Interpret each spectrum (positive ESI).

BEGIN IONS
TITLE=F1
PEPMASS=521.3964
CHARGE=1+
521.396 53 C30H53N2O5+ (precursor)
503.385 29 C30H51N2O4+ (loss of H2O)
249.123 100 C13H17N2O3+
231.113 39 C13H15N2O2+
192.103 25 C11H14NO2+
189.102 33 C11H13N2O+
147.113 28 C6H15N2O2+
130.087 39 C6H12NO2+
129.103 51 C6H13N2O+
84.081 53 C5H10N+
END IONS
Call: Likely formula C30H52N2O5 ([M+H]+, ion C30H53N2O5+). This scan alone may not settle the call. Observed at 3.8 min.

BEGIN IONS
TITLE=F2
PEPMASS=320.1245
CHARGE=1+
303.098 69 C15H15N2O5+ (loss of NH3)
188.071 14 C11H10NO2+ (loss of C4H8N2O3)
170.060 31 C11H8NO+ (loss of C4H10N2O4)
160.095 16
159.092 100 C10H11N2+ (loss of C5H7NO5)
144.081 52 C10H10N+ (loss of C5H8N2O5)
132.081 15 C9H10N+ (loss of C6H8N2O5)
130.065 30 C9H8N+ (loss of C6H10N2O5)
86.097 26 C5H12N+
72.081 34 C4H10N+
END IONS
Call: Tentatively Tryptophyl-Aspartate, NC(Cc1c[nH]c2ccccc12)C(=O)NC(CC(=O)O)C(=O)O or a related isomer (C15H17N3O5, [M+H]+). Observed at 1.2 min.
Structure candidates for C15H17N3O5 [M+H]+, most likely first: Tryptophyl-Aspartate, NC(Cc1c[nH]c2ccccc12)C(=O)NC(CC(=O)O)C(=O)O, p=69%; not listed, p=31%

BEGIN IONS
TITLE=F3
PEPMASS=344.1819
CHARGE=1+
231.098 24 C9H15N2O5+ (loss of C6H11NO)
201.124 12 C9H17N2O3+ (loss of C6H9NO3)
185.165 20 C10H21N2O+ (loss of C5H5NO5)
183.113 27 C9H15N2O2+ (loss of C6H11NO4)
118.086 15 C5H12NO2+
116.071 100 C5H10NO2+
86.096 78 C5H12N+
84.081 14 C5H10N+
72.081 42 C4H10N+
70.065 74 C4H8N+
END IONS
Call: Tentatively Leu-Asp-Pro, CC(C)CC(N)C(=O)NC(CC(=O)O)C(=O)N1CCCC1C(=O)O or a related isomer (C15H25N3O6, [M+H]+). Observed at 0.7 min.
Structure candidates for C15H25N3O6 [M+H]+, most likely first: Leu-Asp-Pro, CC(C)CC(N)C(=O)NC(CC(=O)O)C(=O)N1CCCC1C(=O)O, p=17%; Ile-Asp-Pro, CCC(C)C(N)C(=O)NC(CC(=O)O)C(=O)N1CCCC1C(=O)O, p=8%; not listed, p=75%

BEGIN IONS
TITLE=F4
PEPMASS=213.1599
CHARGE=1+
213.160 22 C11H21N2O2+ (precursor)
196.134 35 C11H18NO2+ (loss of NH3)
196.097 15
168.066 23
154.086 14 C8H12NO2+ (loss of C3H9N)
126.092 43 C7H12NO+ (loss of C4H9NO)
88.076 100 C4H10NO+ (loss of C7H11NO)
83.086 18 C6H11+ (loss of C5H10N2O2)
72.081 33 C4H10N+ (loss of C7H11NO2)
70.065 33 C4H8N+ (loss of C7H13NO2)
END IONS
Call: Likely formula C11H20N2O2 ([M+H]+, ion C11H21N2O2+). Observed at 1.1 min.

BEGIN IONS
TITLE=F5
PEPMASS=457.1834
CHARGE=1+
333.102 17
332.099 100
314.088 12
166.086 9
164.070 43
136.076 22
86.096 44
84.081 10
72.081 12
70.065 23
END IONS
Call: Small ions: 136.076 C8H10NO+, 86.096 C5H12N+, 84.081 C5H10N+, 72.081 C4H10N+, 70.065 C4H8N+. Observed at 3.0 min.

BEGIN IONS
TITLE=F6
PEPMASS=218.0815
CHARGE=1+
218.081 100 C12H12NO3+ (precursor)
204.061 6
203.058 23 C11H9NO3+•
202.098 6
146.118 8
145.084 16
144.081 63 C10H10N+ (loss of C2H2O3)
86.096 11
74.060 5
72.081 23
END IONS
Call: Ion formula probably C12H12NO3+. Observed at 1.9 min.

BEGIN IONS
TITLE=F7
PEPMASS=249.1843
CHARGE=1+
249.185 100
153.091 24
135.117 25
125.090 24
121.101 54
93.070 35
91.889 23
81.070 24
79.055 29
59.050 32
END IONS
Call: Small ions: 153.091 C9H13O2+, 135.117 C10H15+, 121.101 C9H13+, 93.070 C7H9+, 81.070 C6H9+, 79.055 C6H7+, 59.050 C3H7O+. Ranked ion formulas (unconfirmed): C16H25O2+, score 0.27. Observed at 3.9 min.

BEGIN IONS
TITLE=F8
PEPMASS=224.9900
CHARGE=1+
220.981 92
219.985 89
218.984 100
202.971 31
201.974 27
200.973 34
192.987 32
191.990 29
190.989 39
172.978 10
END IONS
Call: Probably not a sample metabolite as such: iron adduct ion, FeC8H11NOS+. Observed at 0.2 min.

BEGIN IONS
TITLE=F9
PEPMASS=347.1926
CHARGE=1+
217.082 47 C8H13N2O5+ (loss of C6H14N2O)
189.087 71 C7H13N2O4+ (loss of C7H14N2O2)
171.077 43 C7H11N2O3+ (loss of C7H16N2O3)
154.050 31 C7H8NO3+ (loss of C7H19N3O3)
144.066 34 C6H10NO3+
132.102 48 C6H14NO2+
126.055 37 C6H8NO2+
86.096 100 C5H12N+
74.060 50 C3H8NO+
72.081 32 C4H10N+
END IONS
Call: Likely formula C14H26N4O6 ([M+H]+, ion C14H27N4O6+). Observed at 0.8 min.

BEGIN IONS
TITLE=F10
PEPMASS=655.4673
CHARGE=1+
415.303 26
414.300 100 C26H40NO3+
339.268 29 C24H35O+
321.257 14 C24H33+
201.164 24 C15H21+
175.149 11 C13H19+
161.132 18 C12H17+
158.081 20 C7H12NO3+
147.117 13 C11H15+
76.040 23 C2H6NO2+
END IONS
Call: Likely formula C39H59NO6 ([M+NH4]+, ion C39H63N2O6+). Observed at 6.7 min.
Structure candidates for C39H59NO6 [M+NH4]+, most likely first: CC(C)Cc1ccc(C(C)C(=O)OC2CCC3(C)C(C2)CC(O)C2C3CCC3(C)C(C(C)CCC(=O)NCC(=O)O)CCC23)cc1 (in silico), p=10%; CC(C)Cc1ccc(C(C)C(=O)OC2CC3CC(O)CCC3(C)C3CCC4(C)C(C(C)CCC(=O)NCC(=O)O)CCC4C23)cc1 (in silico), p=4%; not listed, p=86%

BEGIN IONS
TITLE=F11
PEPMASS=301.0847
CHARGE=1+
301.085 53 C12H17N2O5S+ (precursor)
273.090 29 C11H17N2O4S+ (loss of CO)
229.155 53
184.043 78 C8H10NO2S+ (loss of C4H7NO3)
141.102 27 C7H13N2O+ (loss of C5H4O4S)
136.062 25
116.071 41 C5H10NO2+ (loss of C7H7NO3S)
86.097 100 C5H12N+
72.081 31 C4H10N+
70.065 85 C4H8N+
END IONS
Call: Ion formula probably C12H17N2O5S+. Observed at 1.0 min.

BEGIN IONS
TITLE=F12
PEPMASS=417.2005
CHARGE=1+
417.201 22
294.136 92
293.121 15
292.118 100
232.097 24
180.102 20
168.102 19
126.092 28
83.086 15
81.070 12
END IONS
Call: Small ions: 168.102 C9H14NO2+, 126.092 C7H12NO+, 83.086 C6H11+, 81.070 C6H9+. Observed at 3.6 min.

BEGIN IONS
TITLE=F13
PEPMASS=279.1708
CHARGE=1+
207.102 4
149.024 10 C8H5O3+ (loss of C7H18N2)
138.092 5 C8H12NO+ (loss of C7H11NO2)
132.102 4
124.076 11 C7H10NO+ (loss of C8H13NO2)
121.084 8
120.081 100 C8H10N+ (loss of C7H13NO3)
107.049 5 C7H7O+ (loss of C8H16N2O2)
91.888 4
86.097 24 C5H12N+ (loss of C10H11NO3)
END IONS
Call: Tentatively H-Phe-Leu-OH, CC(C)CC(NC(=O)C(N)Cc1ccccc1)C(=O)O or a related isomer (C15H22N2O3, [M+H]+). Observed at 3.1 min.

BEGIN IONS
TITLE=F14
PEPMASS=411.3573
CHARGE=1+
411.358 13 C24H47N2O3+ (precursor)
343.130 8
198.768 8
132.066 9 C5H10NO3+
130.050 8 C5H8NO3+
107.906 8
104.079 9
90.977 9
85.084 9
84.081 100 C5H10N+
END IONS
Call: Likely formula C24H46N2O3 ([M+H]+, ion C24H47N2O3+). This scan alone may not settle the call. Observed at 5.2 min.

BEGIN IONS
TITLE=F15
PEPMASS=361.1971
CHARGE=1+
325.176 18 C16H25N2O5+ (loss of 2 H2O)
307.165 28 C16H23N2O4+ (loss of 3 H2O)
231.098 12 C9H15N2O5+ (loss of C7H14O2)
227.175 10 C12H23N2O2+ (loss of C4H6O5)
203.103 15 C8H15N2O4+ (loss of C8H14O3)
200.129 50 C10H18NO3+ (loss of C6H11NO4)
199.181 19 C11H23N2O+ (loss of C5H6O6)
164.107 11 C10H14NO+ (loss of C6H15NO6)
150.091 10 C9H12NO+
86.096 100 C5H12N+
END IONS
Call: Likely formula C16H28N2O7 ([M+H]+, ion C16H29N2O7+). Observed at 1.3 min.

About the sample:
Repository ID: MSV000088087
